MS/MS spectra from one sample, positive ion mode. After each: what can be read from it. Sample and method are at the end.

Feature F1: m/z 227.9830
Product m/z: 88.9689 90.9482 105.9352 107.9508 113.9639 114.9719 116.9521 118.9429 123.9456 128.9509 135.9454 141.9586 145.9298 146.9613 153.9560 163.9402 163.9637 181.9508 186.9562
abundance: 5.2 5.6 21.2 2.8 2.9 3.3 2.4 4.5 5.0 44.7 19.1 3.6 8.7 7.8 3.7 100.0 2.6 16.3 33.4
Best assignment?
Likely inorganic or metal-containing ion. RT 5.0 min.

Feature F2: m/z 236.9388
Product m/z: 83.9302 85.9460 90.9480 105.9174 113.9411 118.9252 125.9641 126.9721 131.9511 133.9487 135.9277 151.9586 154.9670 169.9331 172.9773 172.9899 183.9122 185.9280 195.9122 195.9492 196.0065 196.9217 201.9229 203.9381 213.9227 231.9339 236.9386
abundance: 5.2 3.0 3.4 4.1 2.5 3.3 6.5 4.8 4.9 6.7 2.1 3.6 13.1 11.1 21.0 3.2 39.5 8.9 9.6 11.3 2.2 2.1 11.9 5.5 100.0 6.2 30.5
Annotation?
Likely inorganic or metal-containing ion. RT 5.0 min.

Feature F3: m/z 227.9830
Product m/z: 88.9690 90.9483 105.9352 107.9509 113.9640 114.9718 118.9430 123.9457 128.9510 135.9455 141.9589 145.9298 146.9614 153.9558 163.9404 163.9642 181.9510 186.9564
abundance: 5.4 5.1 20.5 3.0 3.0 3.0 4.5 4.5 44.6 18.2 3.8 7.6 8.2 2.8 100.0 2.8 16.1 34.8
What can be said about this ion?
Likely inorganic or metal-containing ion. RT 5.1 min.

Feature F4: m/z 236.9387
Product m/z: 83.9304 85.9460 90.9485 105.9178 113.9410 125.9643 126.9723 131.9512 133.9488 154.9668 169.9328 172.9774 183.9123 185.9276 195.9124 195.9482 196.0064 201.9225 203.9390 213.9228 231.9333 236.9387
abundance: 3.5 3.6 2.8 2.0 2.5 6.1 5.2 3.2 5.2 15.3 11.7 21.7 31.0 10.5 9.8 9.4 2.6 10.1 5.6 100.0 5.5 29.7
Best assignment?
Likely inorganic or metal-containing ion. RT 5.1 min.

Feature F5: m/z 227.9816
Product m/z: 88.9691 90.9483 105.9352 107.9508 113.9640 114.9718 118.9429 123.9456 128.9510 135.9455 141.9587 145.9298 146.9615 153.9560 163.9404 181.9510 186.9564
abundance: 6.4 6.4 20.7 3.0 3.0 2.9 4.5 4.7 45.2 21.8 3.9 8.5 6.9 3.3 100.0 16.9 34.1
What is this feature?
Likely inorganic or metal-containing ion. RT 5.2 min.

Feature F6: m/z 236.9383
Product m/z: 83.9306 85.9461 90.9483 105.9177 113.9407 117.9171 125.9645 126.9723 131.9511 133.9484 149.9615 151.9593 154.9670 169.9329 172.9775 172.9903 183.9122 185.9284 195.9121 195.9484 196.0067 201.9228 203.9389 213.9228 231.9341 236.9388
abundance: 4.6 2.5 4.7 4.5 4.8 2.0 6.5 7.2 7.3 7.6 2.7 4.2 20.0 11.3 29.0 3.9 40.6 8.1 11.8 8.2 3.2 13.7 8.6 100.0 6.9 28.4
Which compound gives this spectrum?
Likely inorganic or metal-containing ion. RT 5.2 min.

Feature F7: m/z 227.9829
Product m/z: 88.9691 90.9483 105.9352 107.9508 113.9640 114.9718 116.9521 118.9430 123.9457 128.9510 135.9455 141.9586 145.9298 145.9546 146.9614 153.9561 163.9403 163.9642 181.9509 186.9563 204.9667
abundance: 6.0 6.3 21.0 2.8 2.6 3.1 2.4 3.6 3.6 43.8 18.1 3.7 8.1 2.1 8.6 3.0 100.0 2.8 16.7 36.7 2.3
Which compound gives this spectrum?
Likely inorganic or metal-containing ion. RT 5.3 min.

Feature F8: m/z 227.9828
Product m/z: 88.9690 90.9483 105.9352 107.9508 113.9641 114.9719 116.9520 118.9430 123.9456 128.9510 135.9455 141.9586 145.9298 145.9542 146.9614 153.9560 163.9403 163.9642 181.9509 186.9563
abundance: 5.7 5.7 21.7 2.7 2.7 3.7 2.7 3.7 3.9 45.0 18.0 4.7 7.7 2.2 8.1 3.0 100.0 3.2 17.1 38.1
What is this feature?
Likely inorganic or metal-containing ion. RT 5.3 min.

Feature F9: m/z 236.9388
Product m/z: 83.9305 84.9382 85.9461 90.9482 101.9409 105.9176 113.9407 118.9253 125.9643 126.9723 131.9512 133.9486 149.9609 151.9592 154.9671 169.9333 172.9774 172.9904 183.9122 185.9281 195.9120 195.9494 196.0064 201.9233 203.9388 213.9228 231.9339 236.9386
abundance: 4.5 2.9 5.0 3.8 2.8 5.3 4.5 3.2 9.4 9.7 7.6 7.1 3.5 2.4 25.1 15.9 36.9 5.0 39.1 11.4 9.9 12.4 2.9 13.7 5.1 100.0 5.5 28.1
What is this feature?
Likely inorganic or metal-containing ion. RT 5.4 min.

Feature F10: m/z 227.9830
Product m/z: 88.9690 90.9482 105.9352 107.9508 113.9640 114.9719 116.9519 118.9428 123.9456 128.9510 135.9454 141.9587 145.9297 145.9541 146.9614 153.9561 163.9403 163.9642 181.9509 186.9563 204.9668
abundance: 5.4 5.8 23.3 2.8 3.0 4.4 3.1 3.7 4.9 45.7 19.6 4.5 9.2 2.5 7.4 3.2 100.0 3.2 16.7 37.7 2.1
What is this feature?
Likely inorganic or metal-containing ion. RT 5.4 min.

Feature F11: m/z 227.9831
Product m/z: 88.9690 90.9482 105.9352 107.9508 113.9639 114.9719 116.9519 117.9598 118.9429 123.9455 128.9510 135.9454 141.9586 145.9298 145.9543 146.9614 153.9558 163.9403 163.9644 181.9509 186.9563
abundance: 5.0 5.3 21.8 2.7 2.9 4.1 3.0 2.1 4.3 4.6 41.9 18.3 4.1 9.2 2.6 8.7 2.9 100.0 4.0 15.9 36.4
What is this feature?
Likely inorganic or metal-containing ion. RT 5.5 min.

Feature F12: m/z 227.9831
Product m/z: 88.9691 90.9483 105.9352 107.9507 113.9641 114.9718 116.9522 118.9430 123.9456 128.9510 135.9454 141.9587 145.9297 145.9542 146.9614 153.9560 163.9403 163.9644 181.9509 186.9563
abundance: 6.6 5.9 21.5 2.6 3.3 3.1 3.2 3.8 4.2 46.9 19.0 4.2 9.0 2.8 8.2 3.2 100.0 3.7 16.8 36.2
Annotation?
Likely inorganic or metal-containing ion. RT 5.6 min.

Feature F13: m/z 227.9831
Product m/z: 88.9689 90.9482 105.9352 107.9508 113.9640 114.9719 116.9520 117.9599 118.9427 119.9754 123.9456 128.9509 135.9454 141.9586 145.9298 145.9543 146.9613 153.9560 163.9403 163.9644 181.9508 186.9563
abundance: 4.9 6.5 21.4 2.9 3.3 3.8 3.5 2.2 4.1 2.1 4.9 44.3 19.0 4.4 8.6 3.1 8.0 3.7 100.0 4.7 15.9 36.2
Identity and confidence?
Likely inorganic or metal-containing ion. RT 5.8 min.

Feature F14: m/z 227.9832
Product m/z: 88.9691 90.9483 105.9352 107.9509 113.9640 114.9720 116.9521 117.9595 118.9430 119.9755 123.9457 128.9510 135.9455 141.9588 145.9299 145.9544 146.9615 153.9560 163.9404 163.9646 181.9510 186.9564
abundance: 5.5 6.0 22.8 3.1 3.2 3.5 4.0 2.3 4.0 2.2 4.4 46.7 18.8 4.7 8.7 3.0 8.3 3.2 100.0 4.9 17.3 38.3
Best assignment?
Likely inorganic or metal-containing ion. RT 5.9 min.

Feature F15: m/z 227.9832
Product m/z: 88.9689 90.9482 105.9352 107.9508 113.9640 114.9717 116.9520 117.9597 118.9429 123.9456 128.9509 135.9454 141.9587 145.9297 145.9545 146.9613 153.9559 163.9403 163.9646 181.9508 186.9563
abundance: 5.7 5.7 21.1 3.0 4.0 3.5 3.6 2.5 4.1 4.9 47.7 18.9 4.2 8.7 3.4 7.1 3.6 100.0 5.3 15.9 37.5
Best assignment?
Likely inorganic or metal-containing ion. RT 5.9 min.

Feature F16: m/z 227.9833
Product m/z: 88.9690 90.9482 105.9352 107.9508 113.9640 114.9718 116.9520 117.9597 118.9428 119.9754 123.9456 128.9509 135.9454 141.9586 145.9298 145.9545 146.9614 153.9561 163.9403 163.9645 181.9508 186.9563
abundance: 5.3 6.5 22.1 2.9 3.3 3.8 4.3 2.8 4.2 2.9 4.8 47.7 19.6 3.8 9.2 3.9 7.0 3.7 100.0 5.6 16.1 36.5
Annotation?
Likely inorganic or metal-containing ion. RT 6.1 min.

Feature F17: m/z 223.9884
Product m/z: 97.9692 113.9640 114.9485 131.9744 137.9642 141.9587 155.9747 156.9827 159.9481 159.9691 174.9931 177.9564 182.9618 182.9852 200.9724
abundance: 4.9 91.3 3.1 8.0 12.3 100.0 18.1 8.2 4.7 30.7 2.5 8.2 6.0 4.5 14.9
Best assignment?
Likely inorganic or metal-containing ion. RT 6.6 min.

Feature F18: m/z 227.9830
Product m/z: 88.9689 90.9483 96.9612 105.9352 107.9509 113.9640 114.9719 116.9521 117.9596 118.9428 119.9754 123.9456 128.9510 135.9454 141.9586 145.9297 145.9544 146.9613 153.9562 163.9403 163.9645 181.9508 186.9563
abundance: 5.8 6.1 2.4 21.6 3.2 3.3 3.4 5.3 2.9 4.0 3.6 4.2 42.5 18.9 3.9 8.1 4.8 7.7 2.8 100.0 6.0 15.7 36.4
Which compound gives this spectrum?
Likely inorganic or metal-containing ion. RT 6.7 min.

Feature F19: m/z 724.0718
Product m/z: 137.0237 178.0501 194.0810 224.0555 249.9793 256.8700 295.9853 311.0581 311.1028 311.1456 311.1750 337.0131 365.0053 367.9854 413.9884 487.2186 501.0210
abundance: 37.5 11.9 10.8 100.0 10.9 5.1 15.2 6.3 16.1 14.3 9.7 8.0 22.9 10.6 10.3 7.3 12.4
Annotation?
Formula candidates: C20H27N3O24P+ (score 0.10, explains 92%). RT 6.7 min.

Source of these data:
Acquired on: Q Exactive
Material: siderophore standard mixture
Ph: 2
Run type: standard
Treatment: no iron added
Dataset: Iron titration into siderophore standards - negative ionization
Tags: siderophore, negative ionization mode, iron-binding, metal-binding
